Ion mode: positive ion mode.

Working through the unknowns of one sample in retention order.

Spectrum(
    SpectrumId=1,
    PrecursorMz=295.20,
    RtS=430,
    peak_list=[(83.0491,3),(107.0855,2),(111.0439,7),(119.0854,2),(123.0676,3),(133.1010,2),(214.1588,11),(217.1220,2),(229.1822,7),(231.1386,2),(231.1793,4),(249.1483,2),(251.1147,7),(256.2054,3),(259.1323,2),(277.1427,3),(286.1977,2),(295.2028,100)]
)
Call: Low-mass fragments fit 119.0854 C9H11+, 111.0439 C6H7O2+, 107.0855 C8H11+, 83.0491 C5H7O+.

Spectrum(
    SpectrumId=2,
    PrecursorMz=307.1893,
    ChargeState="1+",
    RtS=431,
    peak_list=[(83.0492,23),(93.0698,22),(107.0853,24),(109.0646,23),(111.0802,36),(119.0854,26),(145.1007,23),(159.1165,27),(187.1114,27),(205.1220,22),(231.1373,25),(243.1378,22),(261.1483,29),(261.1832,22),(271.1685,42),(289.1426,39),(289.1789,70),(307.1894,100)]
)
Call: Low-mass fragments fit 159.1165 C12H15+, 119.0854 C9H11+, 111.0802 C7H11O+, 109.0646 C7H9O+, 107.0853 C8H11+, 93.0698 C7H9+, 83.0492 C5H7O+.

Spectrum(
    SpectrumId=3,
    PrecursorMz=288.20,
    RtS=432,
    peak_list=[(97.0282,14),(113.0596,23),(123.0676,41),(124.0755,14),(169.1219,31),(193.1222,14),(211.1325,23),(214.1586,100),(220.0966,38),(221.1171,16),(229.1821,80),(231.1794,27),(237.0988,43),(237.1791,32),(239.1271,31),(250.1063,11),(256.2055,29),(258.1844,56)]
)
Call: Low-mass fragments fit 169.1219 C10H17O2+, 113.0596 C6H9O2+.

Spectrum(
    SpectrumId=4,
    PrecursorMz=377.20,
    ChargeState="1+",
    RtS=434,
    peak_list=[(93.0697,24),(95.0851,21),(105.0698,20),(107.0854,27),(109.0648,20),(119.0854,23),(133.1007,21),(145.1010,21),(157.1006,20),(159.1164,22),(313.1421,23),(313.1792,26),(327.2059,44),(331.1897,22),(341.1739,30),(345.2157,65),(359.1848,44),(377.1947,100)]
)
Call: Low-mass fragments fit 159.1164 C12H15+, 157.1006 C12H13+, 119.0854 C9H11+, 109.0648 C7H9O+, 107.0854 C8H11+, 105.0698 C8H9+, 95.0851 C7H11+, 93.0697 C7H9+.

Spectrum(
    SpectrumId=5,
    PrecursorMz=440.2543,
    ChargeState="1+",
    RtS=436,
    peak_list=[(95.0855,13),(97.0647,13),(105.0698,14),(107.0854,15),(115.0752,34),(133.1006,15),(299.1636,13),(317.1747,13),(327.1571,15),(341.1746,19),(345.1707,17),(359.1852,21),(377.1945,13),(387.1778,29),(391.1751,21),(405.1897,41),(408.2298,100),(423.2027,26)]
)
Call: Low-mass fragments fit 115.0752 C6H11O2+, 107.0854 C8H11+, 105.0698 C8H9+, 97.0647 C6H9O+, 95.0855 C7H11+.

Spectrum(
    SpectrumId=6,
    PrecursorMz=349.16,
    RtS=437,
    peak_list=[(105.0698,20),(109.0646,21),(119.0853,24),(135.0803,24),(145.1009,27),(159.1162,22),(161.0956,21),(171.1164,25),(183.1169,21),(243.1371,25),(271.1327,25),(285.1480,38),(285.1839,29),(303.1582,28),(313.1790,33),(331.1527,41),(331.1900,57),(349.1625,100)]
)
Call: Probably not a sample metabolite as such: calcium adduct ion, CaC14H31NO4S+.

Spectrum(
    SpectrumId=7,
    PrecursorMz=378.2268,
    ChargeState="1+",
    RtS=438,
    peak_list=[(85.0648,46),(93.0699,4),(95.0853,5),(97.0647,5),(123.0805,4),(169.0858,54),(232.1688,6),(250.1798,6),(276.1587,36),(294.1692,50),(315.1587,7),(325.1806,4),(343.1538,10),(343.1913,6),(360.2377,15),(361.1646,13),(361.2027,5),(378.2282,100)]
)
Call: Low-mass fragments fit 123.0805 C8H11O+, 97.0647 C6H9O+, 95.0853 C7H11+, 93.0699 C7H9+, 85.0648 C5H9O+.

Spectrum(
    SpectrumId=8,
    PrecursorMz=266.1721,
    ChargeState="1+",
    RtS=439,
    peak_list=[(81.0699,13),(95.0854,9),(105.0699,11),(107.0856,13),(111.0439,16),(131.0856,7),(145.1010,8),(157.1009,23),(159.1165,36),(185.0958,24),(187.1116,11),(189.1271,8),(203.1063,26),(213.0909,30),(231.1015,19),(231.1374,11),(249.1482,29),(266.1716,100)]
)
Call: Low-mass fragments fit 95.0854 C7H11+, 81.0699 C6H9+.
